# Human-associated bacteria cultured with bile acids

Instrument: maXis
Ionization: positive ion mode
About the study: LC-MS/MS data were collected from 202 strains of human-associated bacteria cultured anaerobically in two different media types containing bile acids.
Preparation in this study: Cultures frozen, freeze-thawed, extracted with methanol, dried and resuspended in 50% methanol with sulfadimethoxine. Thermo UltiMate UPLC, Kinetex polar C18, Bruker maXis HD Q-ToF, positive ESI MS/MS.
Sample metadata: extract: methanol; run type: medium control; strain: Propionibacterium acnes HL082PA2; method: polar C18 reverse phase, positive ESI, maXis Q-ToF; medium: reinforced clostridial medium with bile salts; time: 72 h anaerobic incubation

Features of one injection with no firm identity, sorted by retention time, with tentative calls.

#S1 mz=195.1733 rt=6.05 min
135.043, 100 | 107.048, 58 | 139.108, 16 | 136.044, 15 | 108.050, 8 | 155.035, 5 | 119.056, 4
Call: Ion C13H23O+, likely [M+H]+ of C13H22O; structure open. Some main peaks are unassigned, so the spectrum may be mixed.

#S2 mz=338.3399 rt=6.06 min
83.085, 100 C6H11+ | 93.071, 62 | 97.099, 54 | 95.085, 53 C7H11+ | 114.091, 52 C6H12NO+ | 135.114, 45 | 111.082, 41 | 121.102, 37 C9H13+ | 81.071, 34 C6H9+ | 149.131, 33 | 123.119, 31 | 109.101, 30 C8H13+ | 107.085, 28 C8H11+ | 79.053, 27 C6H7+ | 128.106, 26 C7H14NO+ | 86.061, 25 | 97.065, 25 C6H9O+ | 139.108, 21 | 100.075, 21 C5H10NO+ | 170.154, 21 C10H20NO+ (C12H24 lost) | 86.098, 19 | 111.118, 17 | 139.146, 17 | 153.126, 15 | 296.323, 14 | 85.104, 14 | 191.177, 12 | 100.113, 12 C6H14N+ | 125.096, 10 C8H13O+ | 152.139, 10 | 303.302, 9 | 310.223, 9 | 113.094, 9 | 256.274, 9 | 136.121, 8 | 184.165, 8
Call: Ion C22H44NO+, likely [M+H]+ of C22H43NO; structure open. Likely class: Fatty Acyls.

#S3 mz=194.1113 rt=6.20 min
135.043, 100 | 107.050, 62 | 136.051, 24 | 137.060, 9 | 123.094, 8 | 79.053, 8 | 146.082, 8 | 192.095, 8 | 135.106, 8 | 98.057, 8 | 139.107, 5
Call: Not annotated.

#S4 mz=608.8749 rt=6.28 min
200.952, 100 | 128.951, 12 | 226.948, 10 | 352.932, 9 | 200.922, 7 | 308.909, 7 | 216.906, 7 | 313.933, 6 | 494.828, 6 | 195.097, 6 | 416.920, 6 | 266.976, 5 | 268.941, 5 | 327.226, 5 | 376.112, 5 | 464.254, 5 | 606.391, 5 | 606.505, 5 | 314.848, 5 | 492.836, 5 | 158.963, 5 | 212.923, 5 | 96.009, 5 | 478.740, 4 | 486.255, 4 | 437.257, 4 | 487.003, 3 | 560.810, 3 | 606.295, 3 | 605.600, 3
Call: Likely inorganic or metal-containing ion.

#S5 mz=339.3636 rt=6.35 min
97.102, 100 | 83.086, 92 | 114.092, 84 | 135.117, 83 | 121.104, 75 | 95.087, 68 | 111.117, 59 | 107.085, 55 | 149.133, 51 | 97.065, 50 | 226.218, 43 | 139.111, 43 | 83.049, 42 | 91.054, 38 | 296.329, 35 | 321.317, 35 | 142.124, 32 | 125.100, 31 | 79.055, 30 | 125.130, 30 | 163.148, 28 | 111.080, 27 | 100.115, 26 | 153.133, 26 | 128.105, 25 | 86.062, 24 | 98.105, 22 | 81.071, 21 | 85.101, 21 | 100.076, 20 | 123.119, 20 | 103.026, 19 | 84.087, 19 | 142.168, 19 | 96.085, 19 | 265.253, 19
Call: By mass alone: 135.117 C10H15+, 114.092 C6H12NO+, 111.117 C8H15+, 107.085 C8H11+, 97.102 C7H13+, 91.054 C7H7+, 85.101 C6H13+, 83.086 C6H11+, 79.055 C6H7+.

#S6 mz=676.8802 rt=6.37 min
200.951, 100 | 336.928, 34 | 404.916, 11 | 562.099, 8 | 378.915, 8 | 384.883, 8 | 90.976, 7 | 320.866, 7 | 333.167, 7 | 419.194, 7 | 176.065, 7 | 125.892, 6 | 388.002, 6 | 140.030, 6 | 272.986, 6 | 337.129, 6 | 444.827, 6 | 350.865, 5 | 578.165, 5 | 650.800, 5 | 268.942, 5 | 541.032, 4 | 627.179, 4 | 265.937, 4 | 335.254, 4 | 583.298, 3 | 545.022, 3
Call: Likely inorganic or metal-containing ion.

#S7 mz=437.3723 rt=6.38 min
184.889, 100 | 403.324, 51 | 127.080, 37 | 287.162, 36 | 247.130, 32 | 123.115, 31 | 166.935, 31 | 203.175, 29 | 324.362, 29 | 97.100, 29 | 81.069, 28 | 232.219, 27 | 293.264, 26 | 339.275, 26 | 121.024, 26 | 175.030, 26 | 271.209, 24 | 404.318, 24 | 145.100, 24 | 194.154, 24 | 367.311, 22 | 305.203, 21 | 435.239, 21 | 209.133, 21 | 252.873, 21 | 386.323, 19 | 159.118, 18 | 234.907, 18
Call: By mass alone: 159.118 C12H15+, 145.100 C11H13+, 81.069 C6H9+.

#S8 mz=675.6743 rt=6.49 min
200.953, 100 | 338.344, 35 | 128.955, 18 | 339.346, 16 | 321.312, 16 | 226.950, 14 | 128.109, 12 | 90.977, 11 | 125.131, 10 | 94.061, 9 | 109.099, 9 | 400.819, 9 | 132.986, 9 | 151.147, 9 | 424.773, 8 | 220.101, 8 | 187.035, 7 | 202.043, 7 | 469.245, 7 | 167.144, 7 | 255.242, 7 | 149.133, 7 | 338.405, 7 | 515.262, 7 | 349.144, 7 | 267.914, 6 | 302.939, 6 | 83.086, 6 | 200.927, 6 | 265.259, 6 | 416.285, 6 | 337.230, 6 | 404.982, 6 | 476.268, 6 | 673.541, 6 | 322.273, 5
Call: By mass alone: 151.147 C11H19+, 149.133 C11H17+, 83.086 C6H11+.

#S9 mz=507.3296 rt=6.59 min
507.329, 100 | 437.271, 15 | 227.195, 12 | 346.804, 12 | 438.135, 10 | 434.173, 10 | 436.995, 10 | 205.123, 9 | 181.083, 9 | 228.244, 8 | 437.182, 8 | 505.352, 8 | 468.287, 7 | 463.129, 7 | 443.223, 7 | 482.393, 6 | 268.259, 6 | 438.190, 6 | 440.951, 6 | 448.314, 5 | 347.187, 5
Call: Ion formula probably C29H47O7+. A better scan would help confirm this.

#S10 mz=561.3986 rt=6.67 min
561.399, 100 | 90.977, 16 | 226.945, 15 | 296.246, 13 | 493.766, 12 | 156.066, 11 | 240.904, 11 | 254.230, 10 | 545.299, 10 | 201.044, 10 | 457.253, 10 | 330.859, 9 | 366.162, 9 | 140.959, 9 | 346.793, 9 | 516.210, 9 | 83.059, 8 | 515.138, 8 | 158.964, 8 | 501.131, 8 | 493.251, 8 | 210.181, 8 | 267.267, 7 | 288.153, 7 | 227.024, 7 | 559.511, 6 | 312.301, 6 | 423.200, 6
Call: Ion formula probably C28H58NaO9+. A better scan would help confirm this.

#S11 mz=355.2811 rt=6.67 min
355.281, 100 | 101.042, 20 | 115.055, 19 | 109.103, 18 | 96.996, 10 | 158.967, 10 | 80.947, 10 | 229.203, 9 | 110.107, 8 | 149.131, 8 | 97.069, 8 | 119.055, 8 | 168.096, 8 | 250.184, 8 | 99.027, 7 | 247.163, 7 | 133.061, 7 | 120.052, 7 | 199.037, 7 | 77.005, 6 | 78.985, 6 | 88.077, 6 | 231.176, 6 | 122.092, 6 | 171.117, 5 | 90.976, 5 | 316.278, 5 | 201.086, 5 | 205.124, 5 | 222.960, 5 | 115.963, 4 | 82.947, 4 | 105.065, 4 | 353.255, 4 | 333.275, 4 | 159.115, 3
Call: By mass alone: 115.055 C9H7+, 105.065 C3H9N2O2+.

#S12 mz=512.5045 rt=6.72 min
256.263, 100 C16H34NO+ | 283.262, 78 C18H35O2+ | 512.506, 52 precursor | 257.266, 27 | 284.268, 17 | 274.276, 9 | 88.075, 9 C4H10NO+ | 102.090, 6 C5H12NO+ | 128.955, 6 | 85.100, 4 | 158.960, 3 | 230.246, 2 | 258.267, 2 | 311.293, 2 | 285.869, 2 | 275.278, 2 | 124.087, 2 | 510.897, 2 | 392.204, 2 | 228.237, 1 | 377.255, 1 | 352.090, 1 | 83.083, 1 | 284.841, 1 | 135.111, 1 | 312.291, 1 | 97.101, 1 | 283.311, 1 | 438.214, 1 | 510.536, 1 | 283.177, 1 | 371.148, 1 | 409.246, 1 | 262.868, 1 | 327.101, 1 | 373.161, 1
Call: The ion is C32H66NO3+. A better scan would help confirm this.

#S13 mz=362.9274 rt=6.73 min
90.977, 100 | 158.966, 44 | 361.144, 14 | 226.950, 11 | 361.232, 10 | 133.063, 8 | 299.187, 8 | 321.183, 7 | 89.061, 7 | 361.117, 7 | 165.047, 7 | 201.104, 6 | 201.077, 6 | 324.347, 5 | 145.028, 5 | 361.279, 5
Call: Probably not a sample metabolite as such: salt cluster ion, C2H9O10SNa6+.

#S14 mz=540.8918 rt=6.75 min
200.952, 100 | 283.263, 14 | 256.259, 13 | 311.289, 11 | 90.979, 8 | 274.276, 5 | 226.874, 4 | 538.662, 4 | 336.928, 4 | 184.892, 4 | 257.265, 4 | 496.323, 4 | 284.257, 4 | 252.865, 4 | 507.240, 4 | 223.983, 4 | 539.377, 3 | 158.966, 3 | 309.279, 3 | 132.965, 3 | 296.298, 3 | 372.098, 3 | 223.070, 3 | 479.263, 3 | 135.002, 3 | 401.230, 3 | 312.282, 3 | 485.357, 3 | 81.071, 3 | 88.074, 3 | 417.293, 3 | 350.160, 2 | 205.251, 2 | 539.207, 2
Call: Likely inorganic or metal-containing ion.

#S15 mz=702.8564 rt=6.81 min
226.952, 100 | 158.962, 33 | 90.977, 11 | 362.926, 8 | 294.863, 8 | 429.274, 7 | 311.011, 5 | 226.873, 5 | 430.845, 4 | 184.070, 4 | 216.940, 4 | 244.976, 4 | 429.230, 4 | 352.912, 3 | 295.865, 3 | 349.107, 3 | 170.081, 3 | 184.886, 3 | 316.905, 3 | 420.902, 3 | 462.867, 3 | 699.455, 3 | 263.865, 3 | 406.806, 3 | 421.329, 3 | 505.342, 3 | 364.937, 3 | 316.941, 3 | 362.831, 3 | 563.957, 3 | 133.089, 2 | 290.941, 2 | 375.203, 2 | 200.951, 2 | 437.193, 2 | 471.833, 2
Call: Probably not a sample metabolite as such: salt cluster ion, C7H14O21P2Na9+. A better scan would help confirm this.
